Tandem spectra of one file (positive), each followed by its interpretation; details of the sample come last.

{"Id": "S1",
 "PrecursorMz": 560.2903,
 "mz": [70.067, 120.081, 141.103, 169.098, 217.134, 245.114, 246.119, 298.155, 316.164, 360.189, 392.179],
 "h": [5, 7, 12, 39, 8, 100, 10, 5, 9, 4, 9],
 "annotation": ["", "C8H10N+", "C7H13N2O+", "C8H13N2O2+", "C13H17N2O+", "C10H17N2O5+", "", "C17H20N3O2+", "", "", "C14H26N5O8+"]}
ID: C24H42N5O10+; most likely C24H41N5O10 as [M+H]+. No structure assigned. A better scan would help confirm this. Elutes at 2.4 min.
Ranked candidates for C24H41N5O10 [M+H]+: CCC(C)C(NC(=O)C(CCC(=O)O)NC(=O)C(N)C(C)O)C(=O)N1CCCC1C(=O)NC(C(=O)O)C(C)O (in silico): 9% | CC(C)CC(NC(=O)C(CCC(=O)O)NC(=O)C(N)C(C)O)C(=O)N1CCCC1C(=O)NC(C(=O)O)C(C)O (in silico): 5% | not listed: 86%

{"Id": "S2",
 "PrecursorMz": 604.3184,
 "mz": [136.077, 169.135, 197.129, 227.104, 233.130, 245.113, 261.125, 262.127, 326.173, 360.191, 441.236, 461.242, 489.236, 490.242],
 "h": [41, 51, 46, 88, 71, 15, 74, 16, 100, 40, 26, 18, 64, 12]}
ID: [M+H]+ of C29H42N6O8; probably CC(C)C(N)C(=O)N1CCCC1C(=O)NC(Cc1ccc(O)cc1)C(=O)N1CCCC1C(=O)NC(CCC(N)=O)C(=O)O or a near isomer. What was isolated is the M+1 isotope of that ion. Elutes at 2.3 min.

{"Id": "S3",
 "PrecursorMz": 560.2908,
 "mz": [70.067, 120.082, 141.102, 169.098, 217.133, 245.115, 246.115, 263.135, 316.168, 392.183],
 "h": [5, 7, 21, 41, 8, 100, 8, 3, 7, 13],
 "annotation": ["", "C8H10N+", "C7H13N2O+", "C8H13N2O2+", "C13H17N2O+", "", "", "", "", ""]}
ID: C24H42N5O10+; most likely C24H41N5O10 as [M+H]+. No structure assigned. A better scan would help confirm this. Elutes at 2.3 min.
Ranked candidates for C24H41N5O10 [M+H]+: CCC(C)C(NC(=O)C(CCC(=O)O)NC(=O)C(N)C(C)O)C(=O)N1CCCC1C(=O)NC(C(=O)O)C(C)O (in silico): 9% | CC(C)CC(NC(=O)C(CCC(=O)O)NC(=O)C(N)C(C)O)C(=O)N1CCCC1C(=O)NC(C(=O)O)C(C)O (in silico): 5% | not listed: 86%

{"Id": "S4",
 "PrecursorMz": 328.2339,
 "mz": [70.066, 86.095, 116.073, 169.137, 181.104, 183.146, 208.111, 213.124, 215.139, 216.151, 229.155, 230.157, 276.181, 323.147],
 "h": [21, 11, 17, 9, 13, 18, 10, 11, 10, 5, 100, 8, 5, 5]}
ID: Ion formula probably C14H34NO7+. The call may need more than this one scan. Some main peaks are unassigned, so the spectrum may be mixed. Elutes at 2.1 min.

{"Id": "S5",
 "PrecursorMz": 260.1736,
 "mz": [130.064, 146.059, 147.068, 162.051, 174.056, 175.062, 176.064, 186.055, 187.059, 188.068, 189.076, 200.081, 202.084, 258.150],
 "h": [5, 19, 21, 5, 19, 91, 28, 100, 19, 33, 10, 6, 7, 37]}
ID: Likely calcium adduct ion: CaC15H26N+. A better scan would help confirm this. Elutes at 4.3 min.

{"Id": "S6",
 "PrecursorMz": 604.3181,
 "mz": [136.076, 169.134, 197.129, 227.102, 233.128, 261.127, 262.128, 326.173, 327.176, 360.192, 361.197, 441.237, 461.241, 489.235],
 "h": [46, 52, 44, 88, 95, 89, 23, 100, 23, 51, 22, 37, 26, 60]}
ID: Tentatively CC(C)C(N)C(=O)N1CCCC1C(=O)NC(Cc1ccc(O)cc1)C(=O)N1CCCC1C(=O)NC(CCC(N)=O)C(=O)O or a related isomer (C29H42N6O8, [M+H]+). What was isolated is the M+1 isotope of that ion. Elutes at 2.3 min.

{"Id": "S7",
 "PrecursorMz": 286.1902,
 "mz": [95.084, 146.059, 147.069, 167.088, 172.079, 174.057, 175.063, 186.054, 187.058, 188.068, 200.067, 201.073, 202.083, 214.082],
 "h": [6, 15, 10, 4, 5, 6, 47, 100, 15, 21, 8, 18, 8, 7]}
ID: Likely calcium adduct ion: CaC15H29NNa+. Elutes at 5.0 min.

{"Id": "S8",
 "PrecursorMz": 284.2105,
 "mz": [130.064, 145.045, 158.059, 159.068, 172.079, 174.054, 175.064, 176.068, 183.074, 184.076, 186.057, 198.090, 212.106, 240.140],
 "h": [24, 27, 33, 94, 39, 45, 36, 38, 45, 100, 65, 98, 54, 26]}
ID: Likely calcium adduct ion: CaC14H32N2O+. Elutes at 4.4 min.

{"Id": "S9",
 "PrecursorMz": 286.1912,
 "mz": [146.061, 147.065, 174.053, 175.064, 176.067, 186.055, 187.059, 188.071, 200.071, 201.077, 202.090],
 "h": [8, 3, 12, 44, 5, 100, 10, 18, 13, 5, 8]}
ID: Likely calcium adduct ion: CaC17H28N+. Elutes at 4.9 min.

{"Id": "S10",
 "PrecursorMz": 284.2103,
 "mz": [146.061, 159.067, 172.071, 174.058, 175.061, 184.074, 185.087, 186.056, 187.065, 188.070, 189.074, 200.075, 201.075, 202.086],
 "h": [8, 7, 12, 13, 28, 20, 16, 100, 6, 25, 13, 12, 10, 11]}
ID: Likely calcium adduct ion: CaC14H32N2O+. A better scan would help confirm this. Elutes at 4.7 min.

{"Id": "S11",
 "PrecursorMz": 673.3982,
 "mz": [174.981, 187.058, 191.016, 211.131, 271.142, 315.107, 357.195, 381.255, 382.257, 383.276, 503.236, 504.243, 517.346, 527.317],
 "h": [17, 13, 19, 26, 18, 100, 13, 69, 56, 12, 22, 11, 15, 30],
 "annotation": ["", "", "C4H8NaO7+", "", "", "", "", "", "", "", "", "", "", ""]}
ID: Ion formula probably C36H58NaO10+. This ion alone may not settle the call. Elutes at 4.7 min.

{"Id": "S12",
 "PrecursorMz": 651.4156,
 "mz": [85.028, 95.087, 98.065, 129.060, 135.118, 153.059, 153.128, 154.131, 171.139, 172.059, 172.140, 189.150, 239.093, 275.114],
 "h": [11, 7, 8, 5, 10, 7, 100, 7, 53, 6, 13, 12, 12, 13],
 "annotation": ["C4H5O2+", "C7H11+", "", "", "C10H15+", "", "C10H17O+", "", "C10H19O2+", "", "", "C10H21O3+", "C12H15O5+", "C12H19O7+"]}
ID: Ion formula probably C36H59O10+. A better scan would help confirm this. Elutes at 4.8 min.

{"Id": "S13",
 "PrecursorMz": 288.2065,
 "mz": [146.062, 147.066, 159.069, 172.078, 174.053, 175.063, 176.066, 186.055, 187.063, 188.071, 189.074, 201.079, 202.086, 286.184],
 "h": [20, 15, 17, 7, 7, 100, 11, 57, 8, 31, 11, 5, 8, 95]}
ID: Likely calcium adduct ion: CaC17H30N+. Elutes at 4.7 min.

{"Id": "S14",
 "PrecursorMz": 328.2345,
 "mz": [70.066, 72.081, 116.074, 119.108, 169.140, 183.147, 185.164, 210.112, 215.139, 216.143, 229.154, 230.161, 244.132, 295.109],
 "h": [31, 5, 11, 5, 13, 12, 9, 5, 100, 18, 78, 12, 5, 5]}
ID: Ion formula probably C14H34NO7+. The call may need more than this one scan. Elutes at 2.2 min.

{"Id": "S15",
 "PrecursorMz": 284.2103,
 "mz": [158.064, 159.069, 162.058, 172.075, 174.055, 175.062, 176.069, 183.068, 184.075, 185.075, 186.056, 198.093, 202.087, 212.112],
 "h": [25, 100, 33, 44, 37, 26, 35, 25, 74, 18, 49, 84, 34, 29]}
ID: Likely calcium adduct ion: CaC14H32N2O+. Elutes at 4.3 min.

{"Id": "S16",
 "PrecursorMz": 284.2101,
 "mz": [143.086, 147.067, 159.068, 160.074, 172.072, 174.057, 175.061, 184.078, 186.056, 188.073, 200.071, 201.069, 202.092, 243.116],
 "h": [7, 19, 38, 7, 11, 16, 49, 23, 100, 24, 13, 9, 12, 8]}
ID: Likely calcium adduct ion: CaC14H32N2O+. A better scan would help confirm this. Elutes at 4.7 min.

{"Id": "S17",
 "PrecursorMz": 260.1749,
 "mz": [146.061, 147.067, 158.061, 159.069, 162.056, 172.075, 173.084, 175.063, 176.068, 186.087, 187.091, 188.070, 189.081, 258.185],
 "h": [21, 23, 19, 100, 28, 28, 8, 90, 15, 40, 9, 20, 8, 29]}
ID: Likely calcium adduct ion: CaC15H26N+. Elutes at 3.9 min.

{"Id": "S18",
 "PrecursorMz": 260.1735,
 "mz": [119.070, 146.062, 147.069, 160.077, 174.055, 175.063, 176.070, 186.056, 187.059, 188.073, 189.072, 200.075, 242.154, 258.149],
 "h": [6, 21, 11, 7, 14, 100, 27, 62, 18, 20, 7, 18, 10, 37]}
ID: Likely calcium adduct ion: CaC15H26N+. A better scan would help confirm this. Elutes at 4.3 min.

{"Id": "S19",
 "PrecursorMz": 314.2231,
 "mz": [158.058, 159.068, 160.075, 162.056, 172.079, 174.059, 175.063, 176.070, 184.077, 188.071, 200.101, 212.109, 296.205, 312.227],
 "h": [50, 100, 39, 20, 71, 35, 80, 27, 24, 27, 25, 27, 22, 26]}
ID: Likely calcium adduct ion: CaC17H33NNa+. Elutes at 4.8 min.

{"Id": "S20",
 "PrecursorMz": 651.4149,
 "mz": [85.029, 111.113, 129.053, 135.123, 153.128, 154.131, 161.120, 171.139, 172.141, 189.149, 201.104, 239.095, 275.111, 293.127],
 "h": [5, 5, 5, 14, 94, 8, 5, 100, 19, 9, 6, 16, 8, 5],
 "annotation": ["C4H5O2+", "", "C6H9O3+", "", "C10H17O+", "", "", "C10H19O2+", "", "C10H21O3+", "", "", "C12H19O7+", ""]}
ID: Ion formula probably C36H59O10+. A better scan would help confirm this. Elutes at 4.8 min.

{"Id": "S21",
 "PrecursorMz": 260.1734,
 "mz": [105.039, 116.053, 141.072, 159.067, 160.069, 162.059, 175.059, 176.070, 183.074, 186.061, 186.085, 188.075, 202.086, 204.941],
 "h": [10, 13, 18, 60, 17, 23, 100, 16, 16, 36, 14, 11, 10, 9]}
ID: Likely calcium adduct ion: CaC15H26N+. A better scan would help confirm this. Elutes at 3.3 min.

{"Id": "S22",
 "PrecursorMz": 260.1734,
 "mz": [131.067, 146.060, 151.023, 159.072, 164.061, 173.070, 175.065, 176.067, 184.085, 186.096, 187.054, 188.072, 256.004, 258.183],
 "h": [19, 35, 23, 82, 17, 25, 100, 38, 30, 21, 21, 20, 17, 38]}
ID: Likely calcium adduct ion: CaC15H26N+. A better scan would help confirm this. Elutes at 3.4 min.

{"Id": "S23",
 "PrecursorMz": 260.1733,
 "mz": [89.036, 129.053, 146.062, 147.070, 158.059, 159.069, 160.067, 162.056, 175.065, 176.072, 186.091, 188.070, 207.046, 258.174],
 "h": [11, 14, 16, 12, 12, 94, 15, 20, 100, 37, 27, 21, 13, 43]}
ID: Likely calcium adduct ion: CaC15H26N+. A better scan would help confirm this. Elutes at 3.6 min.

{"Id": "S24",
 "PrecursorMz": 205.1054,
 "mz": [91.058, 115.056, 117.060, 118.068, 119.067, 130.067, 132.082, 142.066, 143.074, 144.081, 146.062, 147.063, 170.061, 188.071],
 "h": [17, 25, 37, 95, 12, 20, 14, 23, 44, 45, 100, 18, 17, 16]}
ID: Likely calcium adduct ion: CaC6H19N3O2+. Elutes at 1.6 min.

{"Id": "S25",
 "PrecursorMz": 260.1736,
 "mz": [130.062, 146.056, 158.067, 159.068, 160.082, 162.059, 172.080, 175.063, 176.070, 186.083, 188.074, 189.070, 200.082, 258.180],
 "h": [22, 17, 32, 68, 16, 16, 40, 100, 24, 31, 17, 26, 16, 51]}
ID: Likely calcium adduct ion: CaC15H26N+. A better scan would help confirm this. Elutes at 3.6 min.

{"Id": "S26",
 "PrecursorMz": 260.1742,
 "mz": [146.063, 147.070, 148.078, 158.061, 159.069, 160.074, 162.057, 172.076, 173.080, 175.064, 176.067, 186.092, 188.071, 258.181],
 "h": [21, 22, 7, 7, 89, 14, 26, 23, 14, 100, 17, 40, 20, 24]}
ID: Likely calcium adduct ion: CaC15H26N+. Elutes at 3.9 min.

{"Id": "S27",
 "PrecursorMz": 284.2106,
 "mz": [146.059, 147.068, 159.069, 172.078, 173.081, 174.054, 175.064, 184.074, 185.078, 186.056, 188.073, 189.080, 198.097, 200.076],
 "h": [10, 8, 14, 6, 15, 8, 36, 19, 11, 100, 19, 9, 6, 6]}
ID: Likely calcium adduct ion: CaC14H32N2O+. A better scan would help confirm this. Elutes at 4.7 min.

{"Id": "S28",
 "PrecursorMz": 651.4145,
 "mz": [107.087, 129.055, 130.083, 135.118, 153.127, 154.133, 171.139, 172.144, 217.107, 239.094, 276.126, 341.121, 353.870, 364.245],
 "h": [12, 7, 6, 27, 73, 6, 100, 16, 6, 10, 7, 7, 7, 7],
 "annotation": ["C8H11+", "C6H9O3+", "", "C10H15+", "C10H17O+", "", "C10H19O2+", "", "C10H17O5+", "C12H15O5+", "", "C16H21O8+", "", ""]}
ID: Ion formula probably C36H59O10+. A better scan would help confirm this. Elutes at 4.8 min.

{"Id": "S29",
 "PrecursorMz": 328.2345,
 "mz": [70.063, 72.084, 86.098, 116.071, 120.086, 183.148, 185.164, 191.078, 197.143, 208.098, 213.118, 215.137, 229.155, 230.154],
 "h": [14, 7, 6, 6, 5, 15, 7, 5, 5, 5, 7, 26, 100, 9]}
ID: Ion formula probably C14H34NO7+. The call may need more than this one scan. Some main peaks are unassigned, so the spectrum may be mixed. Elutes at 2.2 min.

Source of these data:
Species: Pseudomonas aeruginosa
MS platform: microTOF LC
Preparation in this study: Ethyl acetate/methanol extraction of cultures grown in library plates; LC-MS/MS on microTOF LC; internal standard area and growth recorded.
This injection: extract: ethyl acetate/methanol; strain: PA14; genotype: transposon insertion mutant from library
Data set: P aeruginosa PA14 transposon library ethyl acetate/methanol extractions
